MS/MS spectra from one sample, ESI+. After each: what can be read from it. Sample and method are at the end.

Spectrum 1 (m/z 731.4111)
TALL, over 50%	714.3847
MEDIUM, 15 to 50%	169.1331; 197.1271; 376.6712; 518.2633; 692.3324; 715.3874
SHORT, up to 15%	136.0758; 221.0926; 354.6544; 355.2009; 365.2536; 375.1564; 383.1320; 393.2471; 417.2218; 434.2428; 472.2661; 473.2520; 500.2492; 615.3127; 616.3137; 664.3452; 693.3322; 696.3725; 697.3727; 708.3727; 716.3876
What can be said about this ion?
Likely formula C35H51N7O9 ([M+NH4]+, ion C35H55N8O9+). This scan alone may not settle the call. Estimated probability 0.77. Elutes at 216 s.
Peaks: 136.0758 = C8H10NO+; 169.1331 = C9H17N2O+; 221.0926 = C11H13N2O3+; 518.2633 = C25H36N5O7+; 615.3127 = C30H43N6O8+; 664.3452 = C34H46N7O7+; 696.3725 = C35H50N7O8+; 714.3847 = C35H52N7O9+

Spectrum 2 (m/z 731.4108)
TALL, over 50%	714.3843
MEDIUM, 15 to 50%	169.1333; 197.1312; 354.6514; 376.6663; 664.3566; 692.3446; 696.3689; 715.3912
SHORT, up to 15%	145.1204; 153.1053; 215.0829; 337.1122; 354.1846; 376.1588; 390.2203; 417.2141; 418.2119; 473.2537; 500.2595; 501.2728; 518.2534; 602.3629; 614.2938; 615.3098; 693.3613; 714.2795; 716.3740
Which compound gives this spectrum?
Likely formula C35H51N7O9 ([M+NH4]+, ion C35H55N8O9+). This scan alone may not settle the call. Estimated probability 0.77. Elutes at 217 s.
Peaks: 169.1333 = C9H17N2O+; 197.1312 = C15H17+; 602.3629 = C30H48N7O6+; 614.2938 = C29H40N7O8+; 615.3098 = C30H43N6O8+; 696.3689 = C35H50N7O8+; 714.3843 = C35H52N7O9+

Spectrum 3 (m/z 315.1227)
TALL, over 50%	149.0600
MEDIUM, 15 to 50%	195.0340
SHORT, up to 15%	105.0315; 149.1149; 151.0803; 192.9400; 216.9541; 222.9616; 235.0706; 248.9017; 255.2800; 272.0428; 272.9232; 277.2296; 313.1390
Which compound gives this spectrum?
[M+H]+ of C18H18O5; best candidate, uncertain: Diethylene glycol dibenzoate, O=C(OCCOCCOC(=O)c1ccccc1)c1ccccc1. Estimated probability 0.56. Elutes at 245 s.
Peaks: 149.0600 = C9H9O2+
Ranked candidates for C18H18O5 [M+H]+: 56% Diethylene glycol dibenzoate, O=C(OCCOCCOC(=O)c1ccccc1)c1ccccc1; 44% other

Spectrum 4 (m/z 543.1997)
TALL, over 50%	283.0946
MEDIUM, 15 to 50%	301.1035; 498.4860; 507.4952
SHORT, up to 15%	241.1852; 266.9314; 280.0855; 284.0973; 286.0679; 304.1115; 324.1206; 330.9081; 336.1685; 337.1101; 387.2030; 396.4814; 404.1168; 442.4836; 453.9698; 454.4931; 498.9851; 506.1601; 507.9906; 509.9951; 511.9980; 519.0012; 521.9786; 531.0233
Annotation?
Ion formula C30H32NaO8+; adduct and structure open. This scan alone may not settle the call. Estimated probability 0.92. Elutes at 238 s.
Peaks: 301.1035 = C15H18NaO5+

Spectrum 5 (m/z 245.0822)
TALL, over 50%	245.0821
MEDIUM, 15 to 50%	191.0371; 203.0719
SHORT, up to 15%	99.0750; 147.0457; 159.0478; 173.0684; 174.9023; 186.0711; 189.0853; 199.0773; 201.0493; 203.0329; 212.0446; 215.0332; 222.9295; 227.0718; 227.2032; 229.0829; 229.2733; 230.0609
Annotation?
Ion formula C14H13O4+; adduct and structure open. This scan alone may not settle the call. Elutes at 229 s.

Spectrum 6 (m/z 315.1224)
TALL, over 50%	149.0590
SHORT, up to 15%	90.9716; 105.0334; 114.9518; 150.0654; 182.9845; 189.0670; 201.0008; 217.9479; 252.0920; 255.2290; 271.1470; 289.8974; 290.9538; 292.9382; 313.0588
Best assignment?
[M+H]+ of C18H18O5; best candidate, uncertain: Diethylene glycol dibenzoate, O=C(OCCOCCOC(=O)c1ccccc1)c1ccccc1. Estimated probability 0.56. Elutes at 213 s.
Peaks: 105.0334 = C7H5O+; 149.0590 = C9H9O2+
Ranked candidates for C18H18O5 [M+H]+: 56% Diethylene glycol dibenzoate, O=C(OCCOCCOC(=O)c1ccccc1)c1ccccc1; 44% other

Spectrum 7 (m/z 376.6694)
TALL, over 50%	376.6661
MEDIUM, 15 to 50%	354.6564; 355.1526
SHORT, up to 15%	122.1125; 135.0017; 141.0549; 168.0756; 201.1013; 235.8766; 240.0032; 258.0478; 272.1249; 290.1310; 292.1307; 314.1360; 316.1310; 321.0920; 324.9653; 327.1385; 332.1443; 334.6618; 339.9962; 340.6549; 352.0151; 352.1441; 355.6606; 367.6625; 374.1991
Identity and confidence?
Reads as inorganic or metal-containing ion. This scan alone may not settle the call. Estimated probability 0.73. Elutes at 214 s.

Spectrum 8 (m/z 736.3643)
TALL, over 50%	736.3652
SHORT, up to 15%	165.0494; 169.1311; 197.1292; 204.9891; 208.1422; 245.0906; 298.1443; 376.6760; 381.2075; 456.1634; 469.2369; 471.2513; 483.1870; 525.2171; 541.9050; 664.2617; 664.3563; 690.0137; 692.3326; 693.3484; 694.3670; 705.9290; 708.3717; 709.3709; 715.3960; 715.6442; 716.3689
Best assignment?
Ion formula probably C35H51N7NaO9+. This scan alone may not settle the call. Estimated probability 0.81. Elutes at 218 s.
Peaks: 169.1311 = C7H18N2NaO+; 692.3326 = C33H47N7NaO8+; 708.3717 = C34H51N7NaO8+; 736.3652 = precursor

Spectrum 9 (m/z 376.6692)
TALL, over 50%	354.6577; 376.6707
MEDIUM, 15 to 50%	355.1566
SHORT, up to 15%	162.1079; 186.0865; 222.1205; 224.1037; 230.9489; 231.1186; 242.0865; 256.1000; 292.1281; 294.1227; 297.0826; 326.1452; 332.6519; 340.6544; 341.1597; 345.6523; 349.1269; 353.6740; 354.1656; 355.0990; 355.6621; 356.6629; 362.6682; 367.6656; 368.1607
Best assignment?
Reads as inorganic or metal-containing ion. This scan alone may not settle the call. Estimated probability 0.76. Elutes at 216 s.

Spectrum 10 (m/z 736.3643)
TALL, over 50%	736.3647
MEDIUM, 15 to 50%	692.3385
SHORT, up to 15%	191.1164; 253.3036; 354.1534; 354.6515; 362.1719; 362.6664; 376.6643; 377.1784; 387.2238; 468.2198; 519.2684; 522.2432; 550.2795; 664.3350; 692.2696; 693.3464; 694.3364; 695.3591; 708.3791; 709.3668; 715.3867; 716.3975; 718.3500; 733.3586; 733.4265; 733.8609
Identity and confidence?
Ion formula C35H51N7NaO9+; adduct and structure open. This scan alone may not settle the call. Elutes at 217 s.

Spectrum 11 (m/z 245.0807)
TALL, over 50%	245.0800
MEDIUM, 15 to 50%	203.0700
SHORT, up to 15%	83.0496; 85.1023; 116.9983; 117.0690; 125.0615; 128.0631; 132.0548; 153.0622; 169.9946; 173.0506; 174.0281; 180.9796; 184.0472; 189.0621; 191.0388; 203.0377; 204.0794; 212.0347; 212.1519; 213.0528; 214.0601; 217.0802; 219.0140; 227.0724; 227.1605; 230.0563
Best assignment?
Ion formula C14H13O4+; adduct and structure open. Elutes at 230 s.

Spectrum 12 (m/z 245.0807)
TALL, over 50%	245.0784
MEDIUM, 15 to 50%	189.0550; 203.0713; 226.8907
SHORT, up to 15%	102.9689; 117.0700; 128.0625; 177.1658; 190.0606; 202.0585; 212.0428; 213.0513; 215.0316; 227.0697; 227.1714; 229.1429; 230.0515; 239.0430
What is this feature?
Ion formula C14H13O4+; adduct and structure open. Elutes at 232 s.

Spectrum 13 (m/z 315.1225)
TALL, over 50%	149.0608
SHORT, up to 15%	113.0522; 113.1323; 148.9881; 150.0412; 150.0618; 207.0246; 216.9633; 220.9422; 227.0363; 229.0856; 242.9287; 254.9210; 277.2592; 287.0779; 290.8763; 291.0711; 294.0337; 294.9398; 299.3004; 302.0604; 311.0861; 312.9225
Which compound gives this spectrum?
Ion formula probably C18H19O5+. Estimated probability 0.61. Elutes at 247 s.
Peaks: 149.0608 = C9H9O2+; 229.0856 = C14H13O3+

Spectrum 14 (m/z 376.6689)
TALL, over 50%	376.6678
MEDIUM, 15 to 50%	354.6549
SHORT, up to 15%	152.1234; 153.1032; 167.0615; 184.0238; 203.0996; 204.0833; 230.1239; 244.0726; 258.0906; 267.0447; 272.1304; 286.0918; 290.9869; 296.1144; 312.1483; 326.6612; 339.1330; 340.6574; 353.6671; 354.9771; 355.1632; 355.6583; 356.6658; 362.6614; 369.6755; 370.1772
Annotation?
Reads as inorganic or metal-containing ion. This scan alone may not settle the call. Estimated probability 0.77. Elutes at 215 s.

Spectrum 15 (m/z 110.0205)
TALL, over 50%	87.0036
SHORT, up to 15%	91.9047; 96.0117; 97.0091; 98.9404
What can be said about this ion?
Probably not a sample metabolite as such: magnesium adduct ion, MgC2H4N3O+. This scan alone may not settle the call. Estimated probability 0.89. Elutes at 218 s.

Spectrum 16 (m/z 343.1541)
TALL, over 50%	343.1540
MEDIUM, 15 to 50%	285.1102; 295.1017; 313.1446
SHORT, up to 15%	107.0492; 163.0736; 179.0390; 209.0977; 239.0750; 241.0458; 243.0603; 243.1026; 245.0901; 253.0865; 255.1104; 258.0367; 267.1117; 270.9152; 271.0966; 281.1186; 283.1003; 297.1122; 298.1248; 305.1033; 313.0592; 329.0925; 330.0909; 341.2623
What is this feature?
Ion formula probably C20H23O5+. Elutes at 253 s.

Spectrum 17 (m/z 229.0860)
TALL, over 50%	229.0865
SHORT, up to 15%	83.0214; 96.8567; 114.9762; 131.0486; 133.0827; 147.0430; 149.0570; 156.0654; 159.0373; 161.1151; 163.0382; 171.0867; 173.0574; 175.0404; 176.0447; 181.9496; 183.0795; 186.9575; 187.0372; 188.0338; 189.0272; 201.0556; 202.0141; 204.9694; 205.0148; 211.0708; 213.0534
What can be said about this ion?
Likely formula C14H12O3 ([M+H]+, ion C14H13O3+). Elutes at 223 s.

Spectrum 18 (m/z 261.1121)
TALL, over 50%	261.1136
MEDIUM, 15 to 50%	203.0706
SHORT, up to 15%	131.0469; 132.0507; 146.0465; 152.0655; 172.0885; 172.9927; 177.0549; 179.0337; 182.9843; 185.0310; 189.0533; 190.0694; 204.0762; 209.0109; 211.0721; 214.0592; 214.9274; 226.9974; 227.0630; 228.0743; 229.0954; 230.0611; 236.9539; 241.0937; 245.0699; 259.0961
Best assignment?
Ion formula probably C15H17O4+. Elutes at 234 s.

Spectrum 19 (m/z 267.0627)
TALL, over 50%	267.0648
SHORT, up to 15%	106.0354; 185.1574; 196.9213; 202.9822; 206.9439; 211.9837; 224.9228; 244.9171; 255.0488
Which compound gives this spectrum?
Ion formula probably C14H12NaO4+. This ion alone may not settle the call. Elutes at 230 s.

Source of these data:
Organism: Citrus sinensis
MS platform: maXis 4G
Preparation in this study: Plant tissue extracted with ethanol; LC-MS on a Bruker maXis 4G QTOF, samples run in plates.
This injection: hlb disease rating: 4; health: Sick; genotype: rootstock: 897 (Cleo x Flying Dragon Trifoliate); material: Roots; strain: Ruby Red
Data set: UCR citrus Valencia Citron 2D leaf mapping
